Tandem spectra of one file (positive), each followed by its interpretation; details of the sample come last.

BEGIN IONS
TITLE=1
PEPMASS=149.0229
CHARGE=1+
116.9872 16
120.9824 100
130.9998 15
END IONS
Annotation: Best ion formula, uncertain: C8H5O3+. A better scan would help confirm this. Some main peaks are unassigned, so the spectrum may be mixed. Observed at 0.6 min.

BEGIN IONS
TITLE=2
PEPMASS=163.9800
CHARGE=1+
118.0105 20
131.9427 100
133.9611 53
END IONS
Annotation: Reads as inorganic or metal-containing ion. A better scan would help confirm this. Observed at 0.7 min.

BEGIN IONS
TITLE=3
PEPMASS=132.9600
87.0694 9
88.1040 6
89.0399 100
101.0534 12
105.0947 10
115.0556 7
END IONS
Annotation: Reads as inorganic or metal-containing ion. A better scan would help confirm this. Observed at 0.7 min.

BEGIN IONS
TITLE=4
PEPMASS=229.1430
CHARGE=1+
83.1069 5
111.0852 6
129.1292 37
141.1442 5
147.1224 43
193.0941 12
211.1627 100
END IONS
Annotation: Best ion formula, uncertain: C12H21O4+. A better scan would help confirm this. Some main peaks are unassigned, so the spectrum may be mixed. Observed at 0.7 min.

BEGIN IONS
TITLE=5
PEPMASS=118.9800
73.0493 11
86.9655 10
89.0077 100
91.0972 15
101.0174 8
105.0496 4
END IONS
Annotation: Reads as inorganic or metal-containing ion. A better scan would help confirm this. Observed at 0.7 min.

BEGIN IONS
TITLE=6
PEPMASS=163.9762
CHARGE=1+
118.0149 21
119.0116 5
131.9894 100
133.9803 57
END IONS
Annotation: Reads as inorganic or metal-containing ion. A better scan would help confirm this. Observed at 0.7 min.

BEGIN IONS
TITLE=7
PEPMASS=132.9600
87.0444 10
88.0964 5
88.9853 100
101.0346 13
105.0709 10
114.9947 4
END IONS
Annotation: Reads as inorganic or metal-containing ion. Observed at 0.7 min.

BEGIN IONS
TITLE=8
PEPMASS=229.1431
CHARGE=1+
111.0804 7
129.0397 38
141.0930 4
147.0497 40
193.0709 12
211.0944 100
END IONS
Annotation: Best ion formula, uncertain: C12H21O4+. A better scan would help confirm this. Some main peaks are unassigned, so the spectrum may be mixed. Observed at 0.7 min.

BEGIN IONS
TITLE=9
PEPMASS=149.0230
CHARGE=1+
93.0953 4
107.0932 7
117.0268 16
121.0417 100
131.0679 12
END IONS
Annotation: Best ion formula, uncertain: C8H5O3+. A better scan would help confirm this. Some main peaks are unassigned, so the spectrum may be mixed. Observed at 0.7 min.

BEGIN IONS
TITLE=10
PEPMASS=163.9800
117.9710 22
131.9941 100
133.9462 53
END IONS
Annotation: Reads as inorganic or metal-containing ion. A better scan would help confirm this. Observed at 0.7 min.

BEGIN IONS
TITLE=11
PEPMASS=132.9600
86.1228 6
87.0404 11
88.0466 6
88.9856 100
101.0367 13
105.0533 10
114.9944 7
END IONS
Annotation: Reads as inorganic or metal-containing ion. A better scan would help confirm this. Observed at 0.7 min.

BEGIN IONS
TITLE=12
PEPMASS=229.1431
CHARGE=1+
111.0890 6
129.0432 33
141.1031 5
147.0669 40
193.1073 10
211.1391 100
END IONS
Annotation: Composition C12H21O4+; not identified further. A better scan would help confirm this. Some main peaks are unassigned, so the spectrum may be mixed. Observed at 0.7 min.

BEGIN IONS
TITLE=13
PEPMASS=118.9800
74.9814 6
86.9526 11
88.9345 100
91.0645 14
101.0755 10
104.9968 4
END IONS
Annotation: Reads as inorganic or metal-containing ion. A better scan would help confirm this. Observed at 0.7 min.

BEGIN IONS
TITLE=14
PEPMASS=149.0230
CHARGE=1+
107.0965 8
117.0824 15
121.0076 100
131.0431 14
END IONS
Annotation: Best ion formula, uncertain: C8H5O3+. A better scan would help confirm this. Some main peaks are unassigned, so the spectrum may be mixed. Observed at 0.7 min.

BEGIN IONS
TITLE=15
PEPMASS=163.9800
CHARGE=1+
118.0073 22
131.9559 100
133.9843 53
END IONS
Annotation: Reads as inorganic or metal-containing ion. A better scan would help confirm this. Observed at 0.7 min.

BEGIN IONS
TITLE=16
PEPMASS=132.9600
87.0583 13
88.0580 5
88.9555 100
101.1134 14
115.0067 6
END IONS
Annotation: Reads as inorganic or metal-containing ion. A better scan would help confirm this. Observed at 0.7 min.

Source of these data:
Sample origin: Homo sapiens
Mass spectrometer: LTQ Orbitrap Velos (Thermo Scientific)
Run details: material: maternal plasma
Data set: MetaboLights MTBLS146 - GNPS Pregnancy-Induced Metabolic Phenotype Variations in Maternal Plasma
